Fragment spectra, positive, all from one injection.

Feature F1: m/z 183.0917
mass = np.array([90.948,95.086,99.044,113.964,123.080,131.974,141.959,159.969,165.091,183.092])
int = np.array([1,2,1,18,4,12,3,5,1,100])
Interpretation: Likely inorganic or metal-containing ion. This scan alone may not settle the call. RT 4.3 min.

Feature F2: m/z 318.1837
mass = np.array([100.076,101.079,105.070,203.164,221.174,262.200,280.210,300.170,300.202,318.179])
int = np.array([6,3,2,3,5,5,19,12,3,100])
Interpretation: By mass alone: 105.070 C8H9+, 100.076 C5H10NO+. No formula scored well. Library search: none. RT 4.3 min.

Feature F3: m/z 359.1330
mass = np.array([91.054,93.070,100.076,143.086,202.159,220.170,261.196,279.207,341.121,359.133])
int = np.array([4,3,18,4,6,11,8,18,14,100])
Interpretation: Tentative composition C16H23O9+. This scan alone may not settle the call. RT 4.4 min.

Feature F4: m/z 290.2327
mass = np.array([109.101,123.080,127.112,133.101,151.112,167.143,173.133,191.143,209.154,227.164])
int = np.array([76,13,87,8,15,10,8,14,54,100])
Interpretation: Tentative composition C15H32NO4+. RT 4.9 min.
Peaks: 109.101 C8H13+; 123.080 C8H11O+; 127.112 C8H15O+; 133.101 C10H13+; 151.112 C10H15O+; 173.133 C13H17+; 191.143 C13H19O+; 209.154 C13H21O2+; 227.164 C13H23O3+

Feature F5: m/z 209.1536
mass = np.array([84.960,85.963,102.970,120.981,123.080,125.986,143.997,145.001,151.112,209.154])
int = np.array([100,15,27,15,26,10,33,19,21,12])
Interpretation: Composition C13H21O2+; not identified further. This scan alone may not settle the call. Some main peaks are unassigned, so the spectrum may be mixed. RT 4.9 min.

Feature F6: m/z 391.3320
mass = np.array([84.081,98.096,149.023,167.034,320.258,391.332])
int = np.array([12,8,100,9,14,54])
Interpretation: By mass alone: 98.096 C6H12N+, 84.081 C5H10N+. No formula scored well. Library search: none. RT 4.9 min.

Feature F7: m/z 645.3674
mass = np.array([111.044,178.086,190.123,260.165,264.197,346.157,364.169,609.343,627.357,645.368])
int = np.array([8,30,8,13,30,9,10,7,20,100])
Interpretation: Precursor loses H2O to 627.357. By mass alone: 111.044 C6H7O2+. No formula scored well. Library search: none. RT 5.1 min.

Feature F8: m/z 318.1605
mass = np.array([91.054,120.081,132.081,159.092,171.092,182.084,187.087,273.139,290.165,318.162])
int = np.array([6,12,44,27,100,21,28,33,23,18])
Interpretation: Tentative composition C20H20N3O+. RT 5.2 min.
Peaks: 91.054 C7H7+; 120.081 C8H10N+; 132.081 C9H10N+; 159.092 C10H11N2+; 171.092 C11H11N2+; 182.084 C12H10N2+•; 187.087 C11H11N2O+; 273.139 C19H17N2+; 290.165 C19H20N3+; 318.162 precursor

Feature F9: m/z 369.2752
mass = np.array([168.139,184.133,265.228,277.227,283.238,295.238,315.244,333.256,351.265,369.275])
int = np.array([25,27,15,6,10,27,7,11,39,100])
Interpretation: Tentative composition C20H37N2O4+. RT 5.3 min.
Peaks: 168.139 C10H18NO+; 184.133 C10H18NO2+; 265.228 C16H29N2O+; 277.227 C17H29N2O+; 283.238 C16H31N2O2+; 295.238 C17H31N2O2+; 315.244 C20H31N2O+; 351.265 C20H35N2O3+; 369.275 precursor

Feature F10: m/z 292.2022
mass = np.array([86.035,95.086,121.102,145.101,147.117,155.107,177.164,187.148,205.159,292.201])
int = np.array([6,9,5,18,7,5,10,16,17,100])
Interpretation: Composition C16H26N3O2+; not identified further. This scan alone may not settle the call. RT 5.3 min.
Peaks: 95.086 C7H11+; 121.102 C9H13+; 145.101 C11H13+; 147.117 C11H15+; 155.107 C9H15O2+; 177.164 C13H21+; 187.148 C14H19+; 205.159 C14H21O+; 292.201 precursor

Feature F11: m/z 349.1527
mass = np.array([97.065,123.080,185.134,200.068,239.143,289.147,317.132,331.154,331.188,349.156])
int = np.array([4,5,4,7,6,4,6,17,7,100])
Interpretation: By mass alone: 123.080 C8H11O+, 97.065 C6H9O+. No formula scored well. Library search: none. RT 5.4 min.

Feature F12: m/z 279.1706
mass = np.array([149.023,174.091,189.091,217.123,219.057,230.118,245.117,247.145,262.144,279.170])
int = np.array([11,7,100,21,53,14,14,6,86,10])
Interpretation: Tentative composition C15H23N2O3+. This ion alone may not settle the call. RT 5.8 min.
Peaks: 149.023 C8H5O3+; 174.091 C11H12NO+; 189.091 C12H13O2+; 217.123 C14H17O2+; 230.118 C14H16NO2+; 247.145 C14H19N2O2+; 262.144 C15H20NO3+; 279.170 precursor

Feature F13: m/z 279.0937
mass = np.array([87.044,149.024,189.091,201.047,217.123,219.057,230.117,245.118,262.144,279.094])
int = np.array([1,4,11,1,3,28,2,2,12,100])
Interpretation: Tentative composition C18H16OP+. This scan alone may not settle the call. RT 5.8 min.

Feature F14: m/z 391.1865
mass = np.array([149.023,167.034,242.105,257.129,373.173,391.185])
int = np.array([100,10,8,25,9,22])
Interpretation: Tentative composition C20H27N2O6+. RT 6.3 min.
Peaks: 149.023 C8H5O3+; 167.034 C8H7O4+; 257.129 C15H17N2O2+; 391.185 precursor

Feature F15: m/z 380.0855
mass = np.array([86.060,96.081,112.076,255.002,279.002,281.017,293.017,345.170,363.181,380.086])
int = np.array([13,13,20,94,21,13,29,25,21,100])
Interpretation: Tentative composition C18H23BrNO3+. RT 6.4 min.
Peaks: 86.060 C4H8NO+; 96.081 C6H10N+; 112.076 C6H10NO+; 255.002 C11H12BrO2+; 279.002 C13H12BrO2+; 281.017 C13H14BrO2+; 293.017 C14H14BrO2+; 380.086 precursor

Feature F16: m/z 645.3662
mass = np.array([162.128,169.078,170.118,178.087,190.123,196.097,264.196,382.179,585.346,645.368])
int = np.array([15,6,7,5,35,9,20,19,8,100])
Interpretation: Precursor loses C2H4O2 to 585.346. By mass alone: 170.118 C9H16NO2+, 162.128 C11H16N+. No formula scored well. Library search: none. RT 6.4 min.

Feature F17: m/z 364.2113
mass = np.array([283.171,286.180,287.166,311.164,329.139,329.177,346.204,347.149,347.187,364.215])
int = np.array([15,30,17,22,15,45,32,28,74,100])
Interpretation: No formula scored well. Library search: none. RT 6.5 min.

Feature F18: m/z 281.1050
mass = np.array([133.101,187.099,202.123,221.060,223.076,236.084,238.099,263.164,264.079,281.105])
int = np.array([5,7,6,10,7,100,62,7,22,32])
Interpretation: Tentative composition C14H18ClN2O2+. RT 6.5 min.
Peaks: 133.101 C10H13+; 202.123 C13H16NO+; 221.060 C12H12ClNO+•; 236.084 C13H15ClNO+; 238.099 C13H17ClNO+; 264.079 C14H15ClNO2+; 281.105 precursor

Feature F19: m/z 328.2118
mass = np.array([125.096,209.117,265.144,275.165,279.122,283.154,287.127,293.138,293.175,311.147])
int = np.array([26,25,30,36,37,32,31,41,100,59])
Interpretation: Tentative composition C17H30NO5+. RT 6.6 min.
Ranked candidates for C17H26O5 [M+NH4]+: 13% Botrydial, CC(=O)OC1CC(C)C(C=O)C2(O)C1C(C)(C)CC2(C)C=O; 87% not listed
Peaks: 125.096 C8H13O+; 209.117 C12H17O3+; 265.144 C15H21O4+; 275.165 C17H23O3+; 283.154 C15H23O5+; 293.175 C17H25O4+

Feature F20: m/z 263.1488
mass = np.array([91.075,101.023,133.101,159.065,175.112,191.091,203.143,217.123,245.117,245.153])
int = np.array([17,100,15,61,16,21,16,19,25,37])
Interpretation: Likely formula C12H22O6 ([M+H]+, ion C12H23O6+). RT 6.6 min.
Peaks: 91.075 C4H11O2+; 101.023 C4H5O3+; 133.101 C10H13+; 159.065 C7H11O4+; 191.091 C8H15O5+

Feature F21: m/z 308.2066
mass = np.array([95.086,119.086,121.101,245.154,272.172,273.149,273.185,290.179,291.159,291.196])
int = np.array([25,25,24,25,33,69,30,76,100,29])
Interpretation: By mass alone: 95.086 C7H11+. No formula scored well. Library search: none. RT 6.7 min.

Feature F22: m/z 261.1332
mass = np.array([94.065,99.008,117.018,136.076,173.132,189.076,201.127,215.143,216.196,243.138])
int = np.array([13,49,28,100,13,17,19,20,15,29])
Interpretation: Composition C12H21O6+; not identified further. This scan alone may not settle the call. Some main peaks are unassigned, so the spectrum may be mixed. RT 6.8 min.

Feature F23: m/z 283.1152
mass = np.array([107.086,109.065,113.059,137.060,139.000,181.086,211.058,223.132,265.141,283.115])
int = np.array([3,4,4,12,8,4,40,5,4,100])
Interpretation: Tentative composition C12H20NaO6+. RT 6.8 min.
Ranked candidates for C12H20O6 [M+Na]+: 19% bis(1-methoxypropan-2-yl) (Z)-but-2-enedioate, COCC(C)OC(=O)C=CC(=O)OC(C)COC; 81% not listed
Peaks: 107.086 C8H11+; 109.065 C7H9O+; 113.059 C6H9O2+; 137.060 C8H9O2+; 139.000 C4H4NaO4+; 181.086 C10H13O3+; 211.058 C8H12NaO5+; 283.115 precursor

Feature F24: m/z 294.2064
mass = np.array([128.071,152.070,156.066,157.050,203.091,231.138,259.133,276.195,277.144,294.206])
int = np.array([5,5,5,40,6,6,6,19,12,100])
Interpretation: Composition C17H28NO3+; not identified further. RT 6.8 min.

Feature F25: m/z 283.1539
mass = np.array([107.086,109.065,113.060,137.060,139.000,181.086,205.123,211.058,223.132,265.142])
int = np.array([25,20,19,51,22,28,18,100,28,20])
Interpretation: Likely formula C15H22O5 ([M+H]+, ion C15H23O5+). RT 6.9 min.
Peaks: 107.086 C8H11+; 109.065 C7H9O+; 113.060 C6H9O2+; 137.060 C8H9O2+; 181.086 C10H13O3+; 205.123 C13H17O2+

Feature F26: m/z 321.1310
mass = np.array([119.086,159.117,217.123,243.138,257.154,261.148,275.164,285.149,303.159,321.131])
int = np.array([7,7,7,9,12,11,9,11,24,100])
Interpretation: Tentative composition C15H22NaO6+. RT 6.9 min.
Peaks: 119.086 C9H11+; 159.117 C12H15+; 217.123 C14H17O2+; 321.131 precursor

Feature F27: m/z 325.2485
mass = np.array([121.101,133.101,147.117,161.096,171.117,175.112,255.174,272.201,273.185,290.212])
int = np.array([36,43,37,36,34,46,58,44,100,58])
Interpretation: Likely formula C18H32N2O3 ([M+H]+, ion C18H33N2O3+). This scan alone may not settle the call. RT 7.0 min.
Peaks: 121.101 C9H13+; 133.101 C10H13+; 147.117 C11H15+; 161.096 C11H13O+; 171.117 C13H15+; 175.112 C12H15O+; 272.201 C18H26NO+; 290.212 C18H28NO2+

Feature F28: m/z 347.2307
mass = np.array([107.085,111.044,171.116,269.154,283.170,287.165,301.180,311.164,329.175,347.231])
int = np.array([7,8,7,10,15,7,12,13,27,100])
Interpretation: By mass alone: 111.044 C6H7O2+, 107.085 C8H11+. No formula scored well. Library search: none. RT 7.0 min.

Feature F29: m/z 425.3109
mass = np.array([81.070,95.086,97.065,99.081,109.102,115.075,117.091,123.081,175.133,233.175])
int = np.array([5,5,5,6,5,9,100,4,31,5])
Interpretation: [M+H]+ of C21H44O8; probably PPG (7), CC(O)COC(C)COC(C)COC(C)COC(C)COC(C)COC(C)CO or a near isomer. Likely class: Organooxygen compounds. RT 7.0 min.
Ranked candidates for C21H44O8 [M+H]+: 16% PPG (7), CC(O)COC(C)COC(C)COC(C)COC(C)COC(C)COC(C)CO; 5% OCCCOCCCOCCCOCCCOCCCOCCCOCCCO; 4% CC(O)COCC(C)OCC(C)OCC(C)OCC(C)OCC(C)OCC(C)O; 75% not listed
Peaks: 81.070 C6H9+; 95.086 C7H11+; 97.065 C6H9O+; 99.081 C6H11O+; 109.102 C8H13+; 115.075 C6H11O2+; 117.091 C6H13O2+; 123.081 C8H11O+; 175.133 C9H19O3+; 233.175 C12H25O4+

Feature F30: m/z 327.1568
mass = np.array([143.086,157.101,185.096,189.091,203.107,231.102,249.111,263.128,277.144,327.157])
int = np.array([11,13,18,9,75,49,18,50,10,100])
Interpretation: Tentative composition C18H24NaO4+. This ion alone may not settle the call. RT 7.1 min.
Peaks: 143.086 C11H11+; 157.101 C12H13+; 185.096 C13H13O+; 189.091 C12H13O2+; 203.107 C13H15O2+; 231.102 C14H15O3+; 249.111 C14H17O4+; 263.128 C15H19O4+; 277.144 C16H21O4+; 327.157 precursor

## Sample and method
Source given for the study: environmental samples
Instrument: Q Exactive
This injection: extract: solid phase extraction (PPL), methanol; method: C18 reverse phase, Q Exactive, positive ESI; setting: oxycline; material: dissolved organic matter from seawater (PPL extract)
Data set: Lab ETNP 2017 and 2018
Accession: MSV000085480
